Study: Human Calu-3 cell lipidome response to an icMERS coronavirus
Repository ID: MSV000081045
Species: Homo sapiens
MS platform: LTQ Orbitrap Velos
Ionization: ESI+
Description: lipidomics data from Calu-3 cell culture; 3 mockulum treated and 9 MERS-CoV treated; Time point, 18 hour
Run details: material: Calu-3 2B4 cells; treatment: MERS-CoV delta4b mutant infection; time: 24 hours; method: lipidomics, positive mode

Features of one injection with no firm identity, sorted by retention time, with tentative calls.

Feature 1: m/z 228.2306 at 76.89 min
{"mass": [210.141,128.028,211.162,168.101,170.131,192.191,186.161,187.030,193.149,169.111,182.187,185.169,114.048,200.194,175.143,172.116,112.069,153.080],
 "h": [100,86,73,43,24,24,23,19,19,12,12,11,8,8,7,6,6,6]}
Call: Best ion formula, uncertain: C14H30NO+. Some main peaks are unassigned, so the spectrum may be mixed.

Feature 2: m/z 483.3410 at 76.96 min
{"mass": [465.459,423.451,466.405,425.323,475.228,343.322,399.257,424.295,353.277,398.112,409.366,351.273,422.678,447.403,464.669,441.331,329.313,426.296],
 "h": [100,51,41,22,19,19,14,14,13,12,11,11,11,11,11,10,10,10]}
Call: Best ion formula, uncertain: C29H48NaO4+. This ion alone may not settle the call.

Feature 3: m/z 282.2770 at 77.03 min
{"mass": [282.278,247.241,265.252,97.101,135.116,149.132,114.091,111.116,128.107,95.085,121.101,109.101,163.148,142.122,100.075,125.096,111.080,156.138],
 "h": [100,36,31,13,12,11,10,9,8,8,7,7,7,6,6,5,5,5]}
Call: Tentatively the lipid FA 18:1 amide (C18H35NO, [M+H]+).
Peak formulas, by exact mass: 282.278 C18H36NO+ precursor; 265.252 C18H33O+ (NH3 lost); 247.241 C18H31+ (H2O + NH3 lost); 156.138 C9H18NO+; 149.132 C11H17+; 142.122 C8H16NO+; 135.116 C10H15+; 128.107 C7H14NO+; 125.096 C8H13O+; 121.101 C9H13+; 114.091 C6H12NO+; 111.116 C8H15+; 111.080 C7H11O+; 109.101 C8H13+; 100.075 C5H10NO+; 97.101 C7H13+; 95.085 C7H11+

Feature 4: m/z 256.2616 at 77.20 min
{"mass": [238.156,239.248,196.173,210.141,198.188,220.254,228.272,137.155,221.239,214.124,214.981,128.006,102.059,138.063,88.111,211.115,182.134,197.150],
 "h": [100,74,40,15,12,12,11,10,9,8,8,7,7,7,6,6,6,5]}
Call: Best ion formula, uncertain: C16H34NO+. Some main peaks are unassigned, so the spectrum may be mixed.

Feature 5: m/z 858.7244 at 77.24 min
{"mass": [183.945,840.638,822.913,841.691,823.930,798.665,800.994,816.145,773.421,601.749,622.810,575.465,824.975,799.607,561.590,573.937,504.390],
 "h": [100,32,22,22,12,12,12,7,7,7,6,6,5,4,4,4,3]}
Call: Best ion formula, uncertain: C50H101NO7P+. This ion alone may not settle the call. Some main peaks are unassigned, so the spectrum may be mixed.

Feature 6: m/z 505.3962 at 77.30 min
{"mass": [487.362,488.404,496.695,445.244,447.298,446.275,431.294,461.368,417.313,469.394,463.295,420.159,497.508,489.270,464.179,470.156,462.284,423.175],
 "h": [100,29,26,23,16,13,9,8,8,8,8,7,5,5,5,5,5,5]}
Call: Best ion formula, uncertain: C30H53N2O4+. A better scan would help confirm this.

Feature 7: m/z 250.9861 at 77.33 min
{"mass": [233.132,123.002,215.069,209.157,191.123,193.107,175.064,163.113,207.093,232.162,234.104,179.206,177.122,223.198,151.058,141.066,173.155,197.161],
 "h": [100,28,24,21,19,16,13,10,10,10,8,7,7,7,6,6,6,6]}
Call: Reads as inorganic or metal-containing ion. A better scan would help confirm this.

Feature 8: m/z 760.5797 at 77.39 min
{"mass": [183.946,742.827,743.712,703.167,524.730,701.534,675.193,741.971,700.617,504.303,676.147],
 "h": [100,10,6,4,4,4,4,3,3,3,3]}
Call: Best ion formula, uncertain: C42H83NO8P+. A better scan would help confirm this. Some main peaks are unassigned, so the spectrum may be mixed.

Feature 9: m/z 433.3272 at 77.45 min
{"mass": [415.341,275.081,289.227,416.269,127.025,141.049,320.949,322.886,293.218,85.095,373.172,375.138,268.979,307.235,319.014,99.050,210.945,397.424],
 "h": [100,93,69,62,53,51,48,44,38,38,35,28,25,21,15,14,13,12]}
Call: Best ion formula, uncertain: C27H45O4+. A better scan would help confirm this. Some main peaks are unassigned, so the spectrum may be mixed.

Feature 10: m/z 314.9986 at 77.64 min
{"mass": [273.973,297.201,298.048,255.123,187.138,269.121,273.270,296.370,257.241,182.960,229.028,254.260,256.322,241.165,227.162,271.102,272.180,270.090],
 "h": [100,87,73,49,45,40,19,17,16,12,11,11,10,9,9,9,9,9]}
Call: Reads as inorganic or metal-containing ion. A better scan would help confirm this.

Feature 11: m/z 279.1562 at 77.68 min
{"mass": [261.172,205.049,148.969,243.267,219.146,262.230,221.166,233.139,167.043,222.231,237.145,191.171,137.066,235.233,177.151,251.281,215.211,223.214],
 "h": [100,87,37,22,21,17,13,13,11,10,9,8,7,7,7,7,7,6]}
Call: Composition C16H23O4+; not identified further. A better scan would help confirm this. Some main peaks are unassigned, so the spectrum may be mixed.

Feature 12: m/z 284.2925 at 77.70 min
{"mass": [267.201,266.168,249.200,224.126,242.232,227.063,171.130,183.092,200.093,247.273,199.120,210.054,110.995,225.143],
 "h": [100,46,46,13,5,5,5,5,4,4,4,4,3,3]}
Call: Best ion formula, uncertain: C18H38NO+. Some main peaks are unassigned, so the spectrum may be mixed.

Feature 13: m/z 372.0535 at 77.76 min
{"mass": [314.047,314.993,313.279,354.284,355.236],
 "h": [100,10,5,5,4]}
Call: Reads as inorganic or metal-containing ion. A better scan would help confirm this.

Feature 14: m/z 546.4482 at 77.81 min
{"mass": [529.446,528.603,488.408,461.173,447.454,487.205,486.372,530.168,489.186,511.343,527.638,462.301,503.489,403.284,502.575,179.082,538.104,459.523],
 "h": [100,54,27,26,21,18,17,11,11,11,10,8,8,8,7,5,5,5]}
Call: Best ion formula, uncertain: C34H60NO4+.
Peak formulas, by exact mass: 529.446 C34H59NO3+•; 488.408 C31H54NO3+ (C3H6O lost); 447.454 C31H59O+ (C3HNO3 lost); 403.284 C25H39O4+

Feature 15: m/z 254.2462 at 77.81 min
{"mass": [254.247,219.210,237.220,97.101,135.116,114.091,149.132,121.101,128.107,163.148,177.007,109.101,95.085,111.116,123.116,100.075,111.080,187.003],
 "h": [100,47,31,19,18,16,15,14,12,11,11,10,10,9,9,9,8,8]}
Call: Likely formula C16H31NO ([M+H]+, ion C16H32NO+). Likely class: Fatty Acyls.
Peak formulas, by exact mass: 254.247 C16H32NO+ precursor; 237.220 C16H29O+ (NH3 lost); 219.210 C16H27+ (H2O + NH3 lost); 135.116 C10H15+; 128.107 C7H14NO+; 123.116 C9H15+; 121.101 C9H13+; 114.091 C6H12NO+; 111.116 C8H15+; 111.080 C7H11O+; 109.101 C8H13+; 100.075 C5H10NO+; 97.101 C7H13+; 95.085 C7H11+
